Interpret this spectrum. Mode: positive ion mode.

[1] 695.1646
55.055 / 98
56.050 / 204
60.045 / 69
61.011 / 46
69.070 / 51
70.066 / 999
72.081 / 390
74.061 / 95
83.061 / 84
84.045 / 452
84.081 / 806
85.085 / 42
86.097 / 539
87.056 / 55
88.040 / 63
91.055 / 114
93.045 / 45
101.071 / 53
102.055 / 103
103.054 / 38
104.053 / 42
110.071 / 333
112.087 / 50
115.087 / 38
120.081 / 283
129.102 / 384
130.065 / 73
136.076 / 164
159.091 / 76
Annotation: By mass alone: 136.076 C8H10NO+, 130.065 C9H8N+, 129.102 C6H13N2O+, 120.081 C8H10N+, 110.071 C5H8N3+, 102.055 C4H8NO2+, 101.071 C4H9N2O+, 91.055 C7H7+, 88.040 C3H6NO2+, 87.056 C3H7N2O+, 86.097 C5H12N+, 84.081 C5H10N+, 84.045 C4H6NO+, 83.061 C4H7N2+, 74.061 C3H8NO+, 72.081 C4H10N+, 70.066 C4H8N+, 69.070 C5H9+, 60.045 C2H6NO+, 56.050 C3H6N+, 55.055 C4H7+. Commonly read as 136.076 (tyrosine immonium), 120.081 (phenylalanine immonium), 110.071 (histidine immonium), though other structures fit. tR 362 s.

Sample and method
MS platform: Q Exactive Plus
Study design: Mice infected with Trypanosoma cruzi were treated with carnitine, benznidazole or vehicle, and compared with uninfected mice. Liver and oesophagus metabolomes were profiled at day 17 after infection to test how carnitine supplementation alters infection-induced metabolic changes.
Run type: blank
Method: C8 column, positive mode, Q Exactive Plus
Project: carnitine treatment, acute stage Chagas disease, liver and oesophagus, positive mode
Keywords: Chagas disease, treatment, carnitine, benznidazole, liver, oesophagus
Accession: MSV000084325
